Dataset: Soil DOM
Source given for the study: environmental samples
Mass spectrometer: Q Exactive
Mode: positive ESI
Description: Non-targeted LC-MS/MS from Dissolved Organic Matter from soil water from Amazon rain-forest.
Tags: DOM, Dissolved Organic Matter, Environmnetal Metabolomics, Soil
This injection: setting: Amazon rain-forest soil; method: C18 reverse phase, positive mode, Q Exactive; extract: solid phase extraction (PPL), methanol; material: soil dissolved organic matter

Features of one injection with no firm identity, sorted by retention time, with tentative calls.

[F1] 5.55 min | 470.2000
DOMINANT [50-100%] | 389.157 [C21H25O7+ (CH7NO3 lost)], 407.167, 417.145, 435.159, 453.173 [C22H29O10+ (NH3 lost)]
INTERMEDIATE [15-50%] | 99.044 [C5H7O2+], 109.064 [C7H9O+], 135.080 [C9H11O+], 159.116 [C12H15+], 165.090 [C10H13O2+], 191.106 [C12H15O2+], 229.121 [C15H17O2+], 241.122 [C16H17O2+], 283.130, 301.142 [C18H21O4+], 311.126 [C19H19O4+], 329.135, 343.153 [C20H23O5+], 357.131 [C20H21O6+], 361.163 [C20H25O6+], 371.144, 371.184, 375.140, 389.197, 399.142 [C22H23O7+ (H9NO3 lost)], 417.192, 421.147 [C21H25O9+ (CH7NO lost)], 435.207
Ion C22H32NO10+, likely [M+NH4]+ of C22H28O10; structure open. Estimated probability 0.91.

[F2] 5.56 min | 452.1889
DOMINANT [50-100%] | 371.147 [C21H23O6+ (CH7NO3 lost)], 399.133, 399.184, 417.144, 417.192, 435.156
INTERMEDIATE [15-50%] | 119.085 [C9H11+], 135.080 [C9H11O+], 161.095 [C11H13O+], 215.107 [C14H15O2+], 239.105 [C16H15O2+], 297.146, 311.126 [C19H19O4+], 311.163 [C20H23O3+], 325.141 [C20H21O4+], 325.179 [C21H25O3+], 329.138 [C19H21O5+], 339.120 [C20H19O5+], 343.151 [C20H23O5+], 353.136 [C21H21O5+ (CH9NO4 lost)], 353.174, 357.131 [C20H21O6+ (C2H9NO3 lost)], 357.169 [C21H25O5+ (CH5NO4 lost)], 371.185, 373.161, 375.141 [C20H23O7+ (C2H7NO2 lost)], 381.168, 389.156
Ion C22H30NO9+, likely [M+NH4]+ of C22H26O9; structure open. Estimated probability 0.92.

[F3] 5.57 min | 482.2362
DOMINANT [50-100%] | 401.153, 429.142, 429.201, 447.156
INTERMEDIATE [15-50%] | 109.064 [C7H9O+], 119.085 [C9H11+], 125.059 [C7H9O2+], 135.080 [C9H11O+], 137.059 [C8H9O2+], 139.075 [C8H11O2+], 151.075 [C9H11O2+], 173.096 [C12H13O+], 175.075 [C11H11O2+], 189.091 [C12H13O2+], 199.111 [C14H15O+], 309.147, 341.136, 341.173 [C21H25O4+], 355.152 [C21H23O5+], 369.168 [C22H25O5+], 373.164 [C21H25O6+], 383.143, 383.188, 387.142 [C21H23O7+ (C3H13NO2 lost)], 401.195 [C23H29O6+ (CH7NO3 lost)], 419.168 [C22H27O8+ (C2H9NO lost)], 447.207, 465.167
Ion C24H36NO9+, likely [M+NH4]+ of C24H32O9; structure open. This scan alone may not settle the call. Estimated probability 0.91.

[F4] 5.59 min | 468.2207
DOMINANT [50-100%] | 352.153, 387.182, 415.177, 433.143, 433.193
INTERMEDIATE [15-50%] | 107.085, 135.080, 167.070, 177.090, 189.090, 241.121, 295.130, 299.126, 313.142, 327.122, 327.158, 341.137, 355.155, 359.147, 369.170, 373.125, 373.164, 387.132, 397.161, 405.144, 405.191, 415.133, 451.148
Ion formula C23H34NO9+; adduct and structure open.

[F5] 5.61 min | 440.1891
DOMINANT [50-100%] | 359.147 [C20H23O6+ (CH7NO3 lost)], 377.157 [C20H25O7+ (CH5NO2 lost)], 387.184, 405.147, 405.191, 423.160
INTERMEDIATE [15-50%] | 109.065 [C7H9O+], 135.080 [C9H11O+], 151.075 [C9H11O2+], 201.091 [C13H13O2+], 229.121 [C15H17O2+], 243.137 [C16H19O2+], 271.131 [C17H19O3+], 285.147 [C18H21O3+], 299.126 [C18H19O4+], 313.141 [C19H21O4+], 317.137 [C18H21O5+], 327.121 [C19H19O5+], 327.158 [C20H23O4+], 331.152 [C19H23O5+], 341.136 [C20H21O5+ (CH9NO4 lost)], 341.174, 345.132 [C19H21O6+ (C2H9NO3 lost)], 345.169 [C20H25O5+ (CH5NO4 lost)], 359.185, 363.142 [C19H23O7+ (C2H7NO2 lost)], 369.168, 387.134
Ion C21H30NO9+, likely [M+NH4]+ of C21H26O9; structure open. Estimated probability 0.89.

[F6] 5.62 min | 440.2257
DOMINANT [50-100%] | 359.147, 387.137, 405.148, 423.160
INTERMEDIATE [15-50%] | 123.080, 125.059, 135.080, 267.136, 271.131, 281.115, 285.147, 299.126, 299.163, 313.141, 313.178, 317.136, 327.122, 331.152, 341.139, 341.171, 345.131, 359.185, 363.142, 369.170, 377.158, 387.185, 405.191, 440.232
Ion formula C22H34NO8+; adduct and structure open. This scan alone may not settle the call.

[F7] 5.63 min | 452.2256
DOMINANT [50-100%] | 417.145, 435.157
INTERMEDIATE [15-50%] | 109.064 [C7H9O+], 121.064 [C8H9O+], 123.080 [C8H11O+], 151.075 [C9H11O2+], 173.095 [C12H13O+], 201.090 [C13H13O2+], 211.111 [C15H15O+], 283.131, 293.152 [C20H21O2+], 301.141 [C18H21O4+], 311.162 [C20H23O3+], 313.141, 325.141 [C20H21O4+], 329.137, 343.152 [C20H23O5+], 353.174 [C22H25O4+ (CH9NO4 lost)], 357.132 [C20H21O6+ (C3H13NO2 lost)], 357.168 [C21H25O5+ (C2H9NO3 lost)], 371.146, 371.185 [C22H27O5+ (CH7NO3 lost)], 381.168 [C23H25O5+ (H9NO3 lost)], 389.156, 389.196, 399.134, 399.183, 417.192
Ion C23H34NO8+, likely [M+NH4]+ of C23H30O8; structure open. Estimated probability 0.94.

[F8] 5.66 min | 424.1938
DOMINANT [50-100%] | 343.152 [C20H23O5+ (CH7NO3 lost)], 389.158 [C21H25O7+ (H2O + NH3 lost)], 407.169 [C21H27O8+ (NH3 lost)]
INTERMEDIATE [15-50%] | 109.064 [C7H9O+], 135.080 [C9H11O+], 199.111 [C14H15O+], 227.105 [C15H15O2+], 241.121 [C16H17O2+], 255.136 [C17H19O2+], 269.116, 283.131 [C18H19O3+], 297.146 [C19H21O3+], 299.162 [C19H23O3+], 301.141 [C18H21O4+], 311.126 [C19H19O4+], 315.156, 325.142 [C20H21O4+ (CH9NO4 lost)], 325.178, 329.137 [C19H21O5+ (C2H9NO3 lost)], 343.190, 347.147 [C19H23O6+ (C2H7NO2 lost)], 361.125, 361.163 [C20H25O6+ (CH5NO2 lost)], 371.145, 371.188, 389.118, 389.196, 424.200 [precursor]
Ion C21H30NO8+, likely [M+NH4]+ of C21H26O8; structure open. Estimated probability 0.90.

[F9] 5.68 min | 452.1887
DOMINANT [50-100%] | 350.137 [C21H20NO4+], 371.146 [C21H23O6+ (CH7NO3 lost)], 389.154, 399.136, 417.145, 417.191, 435.156
INTERMEDIATE [15-50%] | 95.049 [C6H7O+], 161.096 [C11H13O+], 173.095 [C12H13O+], 177.090 [C11H13O2+], 189.090 [C12H13O2+], 241.121 [C16H17O2+], 269.115 [C17H17O3+], 293.152 [C20H21O2+], 311.162 [C20H23O3+], 325.143 [C20H21O4+], 329.137 [C19H21O5+], 343.152 [C20H23O5+], 353.137 [C21H21O5+ (CH9NO4 lost)], 353.174, 357.169 [C21H25O5+ (CH5NO4 lost)], 371.185, 375.143 [C20H23O7+ (C2H7NO2 lost)], 381.168, 389.196, 399.184, 435.206
Ion formula C22H30NO9+; adduct and structure open. This scan alone may not settle the call. Estimated probability 0.97.

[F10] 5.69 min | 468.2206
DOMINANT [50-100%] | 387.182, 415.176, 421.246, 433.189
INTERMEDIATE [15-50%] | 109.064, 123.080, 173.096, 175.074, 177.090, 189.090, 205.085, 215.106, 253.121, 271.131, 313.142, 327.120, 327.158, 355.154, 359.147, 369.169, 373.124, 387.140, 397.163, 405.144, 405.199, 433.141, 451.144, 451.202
Ion C23H34NO9+, likely [M+NH4]+ of C23H30O9; structure open.

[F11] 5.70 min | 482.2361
DOMINANT [50-100%] | 401.154, 429.197 [C20H31NO9+•], 447.152, 447.205
INTERMEDIATE [15-50%] | 95.085 [C7H11+], 97.065 [C6H9O+], 107.085 [C8H11+], 109.064 [C7H9O+], 119.085 [C9H11+], 135.080 [C9H11O+], 147.080 [C10H11O+], 151.075 [C9H11O2+], 153.090 [C9H13O2+], 163.075 [C10H11O2+], 177.090 [C11H13O2+], 191.106 [C12H15O2+], 253.121 [C17H17O2+], 285.110, 295.131, 313.142, 359.147, 383.143, 383.184 [C23H27O5+ (CH9NO4 lost)], 411.179 [C24H27O6+ (H9NO3 lost)], 419.165, 419.207, 429.139, 465.170
Ion formula C24H36NO9+; adduct and structure open. This scan alone may not settle the call. Estimated probability 0.92.

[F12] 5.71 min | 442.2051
DOMINANT [50-100%] | 361.163 [C20H25O6+ (CH7NO3 lost)], 389.157 [C21H25O7+ (2 H2O + NH3 lost)], 407.170
INTERMEDIATE [15-50%] | 103.038 [C4H7O3+], 109.064 [C7H9O+], 123.080 [C8H11O+], 135.080 [C9H11O+], 165.090 [C10H13O2+], 189.090 [C12H13O2+], 259.130, 269.115, 273.111, 283.132 [C18H19O3+], 287.126, 301.141 [C18H21O4+], 311.126 [C19H19O4+], 315.121 [C18H19O5+], 315.157 [C19H23O4+], 319.153 [C18H23O5+], 329.136 [C19H21O5+], 343.153 [C20H23O5+ (CH9NO4 lost)], 347.148 [C19H23O6+ (C2H9NO3 lost)], 361.125, 375.141 [C20H23O7+ (CH9NO2 lost)], 379.177, 393.154 [C20H25O8+ (CH7NO lost)], 407.128, 425.180 [C21H29O9+ (NH3 lost)]
Ion C21H32NO9+, likely [M+NH4]+ of C21H28O9; structure open. Estimated probability 0.94.

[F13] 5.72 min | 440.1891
DOMINANT [50-100%] | 359.146 [C20H23O6+ (CH7NO3 lost)], 377.157 [C20H25O7+ (CH5NO2 lost)], 387.135, 387.184, 405.146, 405.191, 423.160
INTERMEDIATE [15-50%] | 123.080 [C8H11O+], 135.080 [C9H11O+], 229.122 [C15H17O2+], 241.122 [C16H17O2+], 281.152 [C19H21O2+], 297.147 [C19H21O3+], 299.126 [C18H19O4+], 299.162 [C19H23O3+], 303.121 [C17H19O5+], 313.142 [C19H21O4+], 317.137 [C18H21O5+], 327.121 [C19H19O5+], 327.159 [C20H23O4+], 331.152 [C19H23O5+], 341.136 [C20H21O5+ (CH9NO4 lost)], 341.173, 345.132 [C19H21O6+ (C2H9NO3 lost)], 345.169 [C20H25O5+ (CH5NO4 lost)], 359.185, 363.142 [C19H23O7+ (C2H7NO2 lost)], 369.169
Ion C21H30NO9+, likely [M+NH4]+ of C21H26O9; structure open. Estimated probability 0.95.

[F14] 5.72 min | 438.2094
DOMINANT [50-100%] | 385.161, 403.177, 421.191
INTERMEDIATE [15-50%] | 117.054 [C5H9O3+], 135.080 [C9H11O+], 173.096 [C12H13O+], 177.090 [C11H13O2+], 215.106 [C14H15O2+], 255.100, 255.138 [C17H19O2+], 269.118, 269.153 [C18H21O2+], 283.131, 311.162 [C20H23O3+], 315.158 [C19H23O4+], 325.142 [C20H21O4+], 329.172 [C20H25O4+], 339.157 [C21H23O4+ (CH9NO4 lost)], 343.153 [C20H23O5+ (C2H9NO3 lost)], 357.131 [C20H21O6+ (C2H11NO2 lost)], 357.168 [C21H25O5+ (CH7NO3 lost)], 361.163 [C20H25O6+ (C2H7NO2 lost)], 367.152 [C22H23O5+ (H9NO3 lost)], 375.138, 375.185, 385.201, 403.133, 421.143
Ion C22H32NO8+, likely [M+NH4]+ of C22H28O8; structure open. Estimated probability 0.95.

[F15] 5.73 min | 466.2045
DOMINANT [50-100%] | 419.231, 431.164
INTERMEDIATE [15-50%] | 109.064 [C7H9O+], 123.080 [C8H11O+], 135.080 [C9H11O+], 135.104, 185.095 [C13H13O+], 189.090 [C12H13O2+], 199.111 [C14H15O+], 215.106 [C14H15O2+], 267.136 [C18H19O2+], 279.136, 297.147 [C19H21O3+], 325.141 [C20H21O4+], 339.157 [C21H23O4+], 343.153 [C20H23O5+], 350.137 [C21H20NO4+], 357.168 [C21H25O5+], 367.152 [C22H23O5+ (CH9NO4 lost)], 367.188, 385.159, 385.201, 389.158 [C21H25O7+ (C2H7NO2 lost)], 403.172 [C22H27O7+ (CH5NO2 lost)], 413.152, 413.198, 431.212, 449.177
Best ion formula, uncertain: C23H32NO9+. Estimated probability 0.80.

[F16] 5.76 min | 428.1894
DOMINANT [50-100%] | 347.147 [C19H23O6+ (CH7NO3 lost)], 375.138, 393.149
INTERMEDIATE [15-50%] | 127.075 [C7H11O2+], 163.075 [C10H11O2+], 173.095 [C12H13O+], 177.090 [C11H13O2+], 245.116 [C15H17O3+], 259.131 [C16H19O3+], 269.116 [C17H17O3+], 287.126 [C17H19O4+], 301.141, 305.137 [C17H21O5+], 315.120 [C18H19O5+], 315.157 [C19H23O4+], 319.152 [C18H23O5+], 329.137 [C19H21O5+ (CH9NO4 lost)], 329.174, 333.131 [C18H21O6+ (C2H9NO3 lost)], 347.184, 351.142 [C18H23O7+ (C2H7NO2 lost)], 357.167, 361.127 [C19H21O7+ (CH9NO2 lost)], 365.158 [C19H25O7+ (CH5NO2 lost)], 375.183, 379.134, 393.191, 411.164 [C20H27O9+ (NH3 lost)]
Ion C20H30NO9+, likely [M+NH4]+ of C20H26O9; structure open. Estimated probability 0.95.

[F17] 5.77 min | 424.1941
DOMINANT [50-100%] | 343.152 [C20H23O5+ (CH7NO3 lost)], 389.156, 407.168 [C21H27O8+ (NH3 lost)]
INTERMEDIATE [15-50%] | 159.116 [C12H15+], 163.075 [C10H11O2+], 171.116 [C13H15+], 187.111 [C13H15O+], 203.106 [C13H15O2+], 215.106 [C14H15O2+], 227.106 [C15H15O2+], 229.121 [C15H17O2+], 241.122 [C16H17O2+], 269.152 [C18H21O2+], 283.131 [C18H19O3+], 297.147 [C19H21O3+], 301.141 [C18H21O4+], 311.126 [C19H19O4+], 315.157 [C19H23O4+], 325.142 [C20H21O4+ (CH9NO4 lost)], 327.157 [C20H23O4+ (CH7NO4 lost)], 329.136 [C19H21O5+ (C2H9NO3 lost)], 343.189, 347.148 [C19H23O6+ (C2H7NO2 lost)], 353.136 [C21H21O5+ (H9NO3 lost)], 361.163 [C20H25O6+ (CH5NO2 lost)], 371.144, 371.188, 389.205
Ion C21H30NO8+, likely [M+NH4]+ of C21H26O8; structure open. Estimated probability 0.90.

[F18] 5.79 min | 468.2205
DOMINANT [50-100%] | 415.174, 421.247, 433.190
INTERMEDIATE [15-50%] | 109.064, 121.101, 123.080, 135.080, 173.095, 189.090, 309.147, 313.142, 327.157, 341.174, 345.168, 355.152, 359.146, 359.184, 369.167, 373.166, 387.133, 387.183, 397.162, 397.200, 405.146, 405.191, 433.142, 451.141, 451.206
Ion C23H34NO9+, likely [M+NH4]+ of C23H30O9; structure open.

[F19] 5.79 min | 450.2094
DOMINANT [50-100%] | 371.147 [C21H23O6+ (C2H9NO2 lost)], 389.156, 399.180, 417.143, 417.200, 435.153
INTERMEDIATE [15-50%] | 119.085 [C9H11+], 123.080 [C8H11O+], 135.080 [C9H11O+], 145.101 [C11H13+], 149.096 [C10H13O+], 161.095 [C11H13O+], 173.095 [C12H13O+], 175.111 [C12H15O+], 267.137 [C18H19O2+], 269.115, 283.131 [C18H19O3+], 297.147 [C19H21O3+], 311.126, 311.163 [C20H23O3+], 329.136 [C19H21O5+], 339.157 [C21H23O4+], 343.154 [C20H23O5+], 353.174 [C22H25O4+ (CH7NO4 lost)], 357.132 [C20H21O6+ (C3H11NO2 lost)], 371.184 [C22H27O5+ (CH5NO3 lost)], 399.132, 435.205
Best ion formula, uncertain: C23H32NO8+. This scan alone may not settle the call. Estimated probability 0.70.
